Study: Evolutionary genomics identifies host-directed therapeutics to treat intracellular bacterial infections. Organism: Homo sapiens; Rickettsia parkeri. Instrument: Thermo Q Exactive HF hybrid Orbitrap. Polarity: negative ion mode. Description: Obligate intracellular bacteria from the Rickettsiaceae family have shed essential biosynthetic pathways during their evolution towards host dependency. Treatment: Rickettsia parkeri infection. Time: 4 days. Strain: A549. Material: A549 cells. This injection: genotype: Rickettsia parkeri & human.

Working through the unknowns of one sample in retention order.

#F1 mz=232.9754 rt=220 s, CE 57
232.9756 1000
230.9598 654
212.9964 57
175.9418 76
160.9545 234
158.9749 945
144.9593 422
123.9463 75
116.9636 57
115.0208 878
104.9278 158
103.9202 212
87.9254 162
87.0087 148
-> Reads as inorganic or metal-containing ion. Estimated probability 0.80.

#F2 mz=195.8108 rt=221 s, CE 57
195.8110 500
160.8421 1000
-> Reads as inorganic or metal-containing ion. Estimated probability 0.80.

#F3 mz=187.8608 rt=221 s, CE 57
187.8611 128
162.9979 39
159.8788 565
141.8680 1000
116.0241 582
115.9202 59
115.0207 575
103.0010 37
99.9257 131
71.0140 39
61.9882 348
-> Reads as inorganic or metal-containing ion. A better scan would help confirm this. Estimated probability 0.78. The spectrum may be mixed.

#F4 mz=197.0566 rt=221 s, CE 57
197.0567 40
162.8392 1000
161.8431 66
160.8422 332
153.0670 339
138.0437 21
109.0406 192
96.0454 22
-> Tentative composition C8H9N2O4-. Much of the strong signal is not assigned to this ion.

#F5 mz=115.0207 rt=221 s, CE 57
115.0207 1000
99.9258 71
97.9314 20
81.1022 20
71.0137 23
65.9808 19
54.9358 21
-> Reads as inorganic or metal-containing ion. Estimated probability 0.80.

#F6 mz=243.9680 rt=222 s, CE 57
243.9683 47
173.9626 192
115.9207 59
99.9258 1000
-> Reads as inorganic or metal-containing ion. Estimated probability 0.80.

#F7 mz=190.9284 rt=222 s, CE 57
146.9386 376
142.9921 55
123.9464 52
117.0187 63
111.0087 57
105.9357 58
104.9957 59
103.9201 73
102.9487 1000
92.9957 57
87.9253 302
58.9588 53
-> Reads as inorganic or metal-containing ion. Estimated probability 0.80.

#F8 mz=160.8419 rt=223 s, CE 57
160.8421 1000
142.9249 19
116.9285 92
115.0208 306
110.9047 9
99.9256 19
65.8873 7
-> Reads as inorganic or metal-containing ion. Estimated probability 0.80.

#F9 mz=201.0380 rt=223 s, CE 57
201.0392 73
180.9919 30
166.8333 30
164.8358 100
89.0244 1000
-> Tentative composition C6H10NaO6-. This ion alone may not settle the call. Estimated probability 0.81.
Fragment ions: 201.0392 = C6H10NaO6- (precursor) | 89.0244 = C3H5O3-

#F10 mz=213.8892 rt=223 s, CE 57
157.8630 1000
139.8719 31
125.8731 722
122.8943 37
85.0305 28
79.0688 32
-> Reads as inorganic or metal-containing ion. Estimated probability 0.80.

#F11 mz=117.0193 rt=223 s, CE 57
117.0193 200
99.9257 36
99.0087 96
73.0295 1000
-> Likely Succinic acid, O=C(O)CCC(=O)O (C4H6O4, [M-H]-). Estimated probability 0.73.
Fragment ions: 117.0193 = C4H5O4- (precursor) | 99.0087 = C4H3O3- | 73.0295 = C3H5O2-
Ranked candidates for C4H6O4 [M-H]-: Succinic acid, O=C(O)CCC(=O)O (73%) | none of these (27%)

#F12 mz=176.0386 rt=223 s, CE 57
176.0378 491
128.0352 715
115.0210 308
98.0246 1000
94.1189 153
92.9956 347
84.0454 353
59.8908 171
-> Likely N-formyl-l-methionine, CSCCC(NC=O)C(=O)O (C6H11NO3S, [M-H]-). Likely class: Carboxylic acids and derivatives. Estimated probability 0.71.
Fragment ions: 176.0378 = C6H10NO3S- (precursor) | 128.0352 = C5H6NO3- | 98.0246 = C4H4NO2- | 84.0454 = C4H6NO-
Ranked candidates for C6H11NO3S [M-H]-: N-formyl-l-methionine, CSCCC(NC=O)C(=O)O (71%) | none of these (29%)

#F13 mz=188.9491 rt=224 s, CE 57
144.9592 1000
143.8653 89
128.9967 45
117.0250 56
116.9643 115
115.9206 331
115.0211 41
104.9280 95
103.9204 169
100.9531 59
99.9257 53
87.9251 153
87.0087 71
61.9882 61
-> Reads as inorganic or metal-containing ion. Estimated probability 0.80.

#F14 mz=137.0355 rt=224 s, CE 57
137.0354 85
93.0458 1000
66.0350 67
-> Composition C6H5N2O2-; not identified further. A better scan would help confirm this. Estimated probability 0.98.
Fragment ions: 137.0354 = C6H5N2O2- (precursor) | 93.0458 = C5H5N2- | 66.0350 = C4H4N-

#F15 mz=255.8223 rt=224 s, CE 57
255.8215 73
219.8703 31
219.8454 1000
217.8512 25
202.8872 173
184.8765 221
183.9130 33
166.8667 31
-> Reads as inorganic or metal-containing ion. Estimated probability 0.80.
